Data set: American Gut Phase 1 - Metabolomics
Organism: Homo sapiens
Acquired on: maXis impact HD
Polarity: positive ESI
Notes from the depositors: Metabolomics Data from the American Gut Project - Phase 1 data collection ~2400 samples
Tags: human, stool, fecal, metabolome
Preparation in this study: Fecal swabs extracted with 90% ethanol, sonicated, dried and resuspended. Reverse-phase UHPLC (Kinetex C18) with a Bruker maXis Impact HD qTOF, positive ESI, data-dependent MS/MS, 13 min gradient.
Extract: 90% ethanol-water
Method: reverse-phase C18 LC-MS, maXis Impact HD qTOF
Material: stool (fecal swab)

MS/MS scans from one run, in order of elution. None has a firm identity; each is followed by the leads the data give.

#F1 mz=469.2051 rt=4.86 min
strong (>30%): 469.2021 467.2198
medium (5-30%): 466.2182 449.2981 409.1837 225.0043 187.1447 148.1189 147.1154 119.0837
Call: Tentative composition C21H34NaO10+. A better scan would help confirm this.

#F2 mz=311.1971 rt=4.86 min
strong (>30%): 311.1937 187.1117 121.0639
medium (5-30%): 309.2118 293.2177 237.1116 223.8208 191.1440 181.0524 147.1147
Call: Tentative composition C16H27N2O4+. This spectrum alone may not be enough to confirm it.

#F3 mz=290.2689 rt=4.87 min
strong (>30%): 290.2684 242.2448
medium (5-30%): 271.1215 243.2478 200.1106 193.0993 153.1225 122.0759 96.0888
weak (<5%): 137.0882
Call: Tentative composition C16H36NO3+.

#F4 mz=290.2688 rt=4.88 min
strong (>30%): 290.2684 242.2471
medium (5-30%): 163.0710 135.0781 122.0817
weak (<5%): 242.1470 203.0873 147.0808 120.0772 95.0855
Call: Likely formula C16H35NO3 ([M+H]+, ion C16H36NO3+).

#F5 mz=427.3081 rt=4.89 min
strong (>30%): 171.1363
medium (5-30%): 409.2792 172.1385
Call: Candidate ion formulas, none certain: C25H39N4O2+ (45% of fragment height).

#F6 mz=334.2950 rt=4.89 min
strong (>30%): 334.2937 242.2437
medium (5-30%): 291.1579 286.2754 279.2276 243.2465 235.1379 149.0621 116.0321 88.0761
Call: Tentative composition C18H40NO4+. A better scan would help confirm this.

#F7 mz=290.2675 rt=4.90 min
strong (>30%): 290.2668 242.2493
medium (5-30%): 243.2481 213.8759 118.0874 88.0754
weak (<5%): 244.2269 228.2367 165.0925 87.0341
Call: Composition C16H36NO3+; not identified further. A better scan would help confirm this.

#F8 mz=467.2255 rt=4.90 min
strong (>30%): 171.1370 [C10H19O2+]
medium (5-30%): 467.2201 453.3057 407.2060 147.1135
weak (<5%): 172.1399
Call: Tentative composition C22H36NaO9+. A better scan would help confirm this.

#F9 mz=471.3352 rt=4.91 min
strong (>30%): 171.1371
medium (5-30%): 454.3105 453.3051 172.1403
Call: Candidate ion formulas, none certain: C27H43N4O3+ (51% of fragment height). Low-mass fragments fit 171.1371 C10H19O2+.

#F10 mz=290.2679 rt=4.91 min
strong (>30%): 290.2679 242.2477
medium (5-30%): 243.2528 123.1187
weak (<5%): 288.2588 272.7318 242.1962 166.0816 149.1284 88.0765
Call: Composition C16H36NO3+; not identified further. A better scan would help confirm this.

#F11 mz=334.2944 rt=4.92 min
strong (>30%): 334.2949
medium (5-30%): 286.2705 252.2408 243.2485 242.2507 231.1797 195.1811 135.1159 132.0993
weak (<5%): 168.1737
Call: Tentative composition C18H40NO4+. A better scan would help confirm this.

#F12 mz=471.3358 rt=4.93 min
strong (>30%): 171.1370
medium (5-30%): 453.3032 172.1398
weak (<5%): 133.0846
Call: Candidate ion formulas, none certain: C24H47N4O3S+ (65% of fragment height). Low-mass fragments fit 171.1370 C10H19O2+.

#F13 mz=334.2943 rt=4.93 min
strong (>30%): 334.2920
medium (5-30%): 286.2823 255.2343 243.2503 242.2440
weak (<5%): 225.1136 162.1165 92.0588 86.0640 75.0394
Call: Tentative composition C18H40NO4+. A better scan would help confirm this.

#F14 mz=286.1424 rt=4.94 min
strong (>30%): 286.1403 [C17H20NO3+ precursor] 201.0540 [C12H9O3+ loss of C5H11N]
medium (5-30%): 202.0585 173.0563 143.0453 135.0426 [C8H7O2+ loss of C9H13NO] 115.0538 [C9H7+ loss of C8H13NO3] 95.0829
weak (<5%): 185.1278 171.0445
Call: Composition C17H20NO3+; not identified further. Likely class: Benzodioxoles. A better scan would help confirm this.

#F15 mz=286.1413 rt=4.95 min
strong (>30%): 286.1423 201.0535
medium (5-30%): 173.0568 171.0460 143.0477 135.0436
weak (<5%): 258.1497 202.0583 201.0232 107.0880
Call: Candidate ion formulas, none certain: C10H25NO6P+ (48% of fragment height).
